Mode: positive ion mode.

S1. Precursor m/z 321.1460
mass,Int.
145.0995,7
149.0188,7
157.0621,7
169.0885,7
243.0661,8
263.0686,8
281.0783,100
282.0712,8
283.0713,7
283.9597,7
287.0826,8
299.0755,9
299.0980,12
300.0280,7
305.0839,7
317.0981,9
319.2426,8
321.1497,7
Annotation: Composition C19H22NaO3+; not identified further. Another ion of the same compound would help confirm this. Some main peaks are unassigned, so the spectrum may be mixed. RT 8.9 min.

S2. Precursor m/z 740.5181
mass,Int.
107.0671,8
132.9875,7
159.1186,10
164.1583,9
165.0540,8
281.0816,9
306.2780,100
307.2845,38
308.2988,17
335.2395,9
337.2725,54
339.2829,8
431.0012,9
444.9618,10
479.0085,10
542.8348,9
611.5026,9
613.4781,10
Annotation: Tentatively LNAPE 18:2/N-18:2, CCCCCC=CCC=CCCCCCCCC(=O)NCCOP(=O)(O)OCC(O)COC(=O)CCCCCCCC=CCC=CCCCCC or a related isomer (C41H74NO8P, [M+H]+). Likely class: Glycerophospholipids. A better scan would help confirm this. Confidence 0.68. RT 10.5 min.
Assigned peaks: m/z 613.4781 C32H70O8P+ (C9H5N lost) | m/z 337.2725 C21H37O3+ | m/z 306.2780 C20H36NO+ | m/z 281.0816 C17H13O4+ | m/z 165.0540 C9H9O3+
Candidates for C41H74NO8P [M+H]+, with the chance of each: LNAPE 18:2/N-18:2, CCCCCC=CCC=CCCCCCCCC(=O)NCCOP(=O)(O)OCC(O)COC(=O)CCCCCCCC=CCC=CCCCCC (17%) | CCCCCC=CCC=CCCCCCCCC(=O)NCCOP(=O)(O)OCC(O)COC(=O)CCCCCCCC=CC=CCCCCCC (13%) | something else (70%)

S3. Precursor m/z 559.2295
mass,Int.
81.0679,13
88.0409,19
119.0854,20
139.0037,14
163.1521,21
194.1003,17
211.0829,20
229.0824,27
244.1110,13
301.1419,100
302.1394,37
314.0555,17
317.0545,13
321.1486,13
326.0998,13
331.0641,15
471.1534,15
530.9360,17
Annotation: By mass alone: 119.0854 C9H11+. RT 7.7 min.

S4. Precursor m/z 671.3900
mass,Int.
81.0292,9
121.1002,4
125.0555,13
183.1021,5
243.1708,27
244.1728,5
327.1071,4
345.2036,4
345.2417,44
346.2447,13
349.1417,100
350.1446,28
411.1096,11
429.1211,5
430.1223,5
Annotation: C38H51N6O5+; most likely C38H50N6O5 as [M+H]+. No structure assigned. A better scan would help confirm this. Confidence 0.75. RT 6.4 min.
Assigned peaks: m/z 429.1211 C23H17N4O5+ | m/z 411.1096 C25H17NO5+• | m/z 345.2417 C22H33O3+ | m/z 345.2036 C17H25N6O2+ | m/z 327.1071 C16H15N4O4+ | m/z 243.1708 C12H23N2O3+ | m/z 183.1021 C10H15O3+ | m/z 125.0555 C2H9N2O4+ | m/z 121.1002 C9H13+

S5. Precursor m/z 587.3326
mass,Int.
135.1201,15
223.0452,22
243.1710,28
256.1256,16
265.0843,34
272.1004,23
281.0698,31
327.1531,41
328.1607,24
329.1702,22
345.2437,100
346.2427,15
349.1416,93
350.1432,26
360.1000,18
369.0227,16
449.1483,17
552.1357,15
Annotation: Tentative composition C35H48NaO6+. A better scan would help confirm this. Some main peaks are unassigned, so the spectrum may be mixed. RT 6.3 min.

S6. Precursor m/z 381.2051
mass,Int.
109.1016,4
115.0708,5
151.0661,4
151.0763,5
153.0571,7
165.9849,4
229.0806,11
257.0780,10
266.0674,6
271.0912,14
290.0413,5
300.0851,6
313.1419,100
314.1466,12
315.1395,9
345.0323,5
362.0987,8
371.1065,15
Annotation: Tentative composition C22H30NaO4+. A better scan would help confirm this. Confidence 0.70. RT 6.9 min.
Assigned peaks: m/z 313.1419 C17H22NaO4+ (C5H8 lost) | m/z 257.0780 C13H14NaO4+ (C9H16 lost) | m/z 109.1016 C8H13+

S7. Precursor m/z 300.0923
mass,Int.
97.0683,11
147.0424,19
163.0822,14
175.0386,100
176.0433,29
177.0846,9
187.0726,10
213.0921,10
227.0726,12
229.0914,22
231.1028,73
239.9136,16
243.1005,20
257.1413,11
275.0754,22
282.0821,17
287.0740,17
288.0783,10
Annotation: Losses from the precursor: H2O to 282.0821. RT 7.8 min.

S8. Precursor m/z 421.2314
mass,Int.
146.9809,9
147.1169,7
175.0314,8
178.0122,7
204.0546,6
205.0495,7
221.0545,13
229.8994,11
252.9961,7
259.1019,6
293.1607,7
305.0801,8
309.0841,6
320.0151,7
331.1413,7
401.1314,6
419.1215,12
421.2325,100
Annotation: Tentatively Tri(butoxyethyl)phosphate, CCCCOCCOP(=O)(OCCOCCCC)OCCOCCCC (C18H39O7P, [M+Na]+). RT 7.5 min.

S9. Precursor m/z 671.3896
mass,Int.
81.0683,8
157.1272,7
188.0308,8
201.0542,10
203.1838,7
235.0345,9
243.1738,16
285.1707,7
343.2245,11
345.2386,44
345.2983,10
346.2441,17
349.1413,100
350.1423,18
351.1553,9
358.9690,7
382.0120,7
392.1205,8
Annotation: C38H51N6O5+; most likely C38H50N6O5 as [M+H]+. No structure assigned. A better scan would help confirm this. Confidence 0.74. RT 9.8 min.
Assigned peaks: m/z 351.1553 C18H19N6O2+ | m/z 343.2245 C18H27N6O+ | m/z 243.1738 C17H23O+ | m/z 235.0345 C10H7N2O5+ | m/z 201.0542 C12H9O3+ | m/z 188.0308 C5H6N3O5+

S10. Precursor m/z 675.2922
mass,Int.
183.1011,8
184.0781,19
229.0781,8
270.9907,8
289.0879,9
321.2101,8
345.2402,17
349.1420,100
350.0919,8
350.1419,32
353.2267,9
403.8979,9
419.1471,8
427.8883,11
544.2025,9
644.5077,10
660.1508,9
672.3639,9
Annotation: C40H44NaO8+; most likely C20H22O4 as [2M+Na]+. No structure assigned. Another ion of the same compound would help confirm this. Confidence 0.86. RT 9.8 min.
Assigned peaks: m/z 353.2267 C27H29+ | m/z 345.2402 C20H34NaO3+ | m/z 289.0879 C10H18NaO8+ | m/z 183.1011 C10H15O3+

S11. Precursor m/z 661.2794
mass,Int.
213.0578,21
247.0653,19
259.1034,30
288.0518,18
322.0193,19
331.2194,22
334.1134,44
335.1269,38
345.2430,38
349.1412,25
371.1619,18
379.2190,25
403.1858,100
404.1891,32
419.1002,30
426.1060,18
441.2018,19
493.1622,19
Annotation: Ranked ion formulas (unconfirmed): C33H45N2O10S+ (100% of fragment height). RT 7.0 min.

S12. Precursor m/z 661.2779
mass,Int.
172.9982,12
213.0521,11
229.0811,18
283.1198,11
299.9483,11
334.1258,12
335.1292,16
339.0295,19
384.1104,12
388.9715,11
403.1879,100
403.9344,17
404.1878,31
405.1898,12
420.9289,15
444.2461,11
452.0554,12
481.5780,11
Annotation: Ranked ion formulas (unconfirmed): C24H45N4O17+ (69% of fragment height). RT 8.8 min.

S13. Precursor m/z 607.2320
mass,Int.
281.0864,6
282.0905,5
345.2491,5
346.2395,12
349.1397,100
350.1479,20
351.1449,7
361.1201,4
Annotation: Ranked ion formulas (unconfirmed): C29H39N2O10S+ (93% of fragment height). RT 10.5 min.

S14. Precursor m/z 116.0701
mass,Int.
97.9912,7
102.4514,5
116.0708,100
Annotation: Tentative composition C5H10NO2+. A better scan would help confirm this. RT 8.5 min.

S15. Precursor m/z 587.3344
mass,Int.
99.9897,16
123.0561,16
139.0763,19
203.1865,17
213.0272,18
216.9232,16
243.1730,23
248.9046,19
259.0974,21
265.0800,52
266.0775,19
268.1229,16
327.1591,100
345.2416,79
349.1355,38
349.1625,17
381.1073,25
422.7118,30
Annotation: Tentative composition C35H48NaO6+. A better scan would help confirm this. Some main peaks are unassigned, so the spectrum may be mixed. RT 5.9 min.

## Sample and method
Acquired on: maXis 4G
Method: maXis 4G LC-MS
Run type: blank
Project: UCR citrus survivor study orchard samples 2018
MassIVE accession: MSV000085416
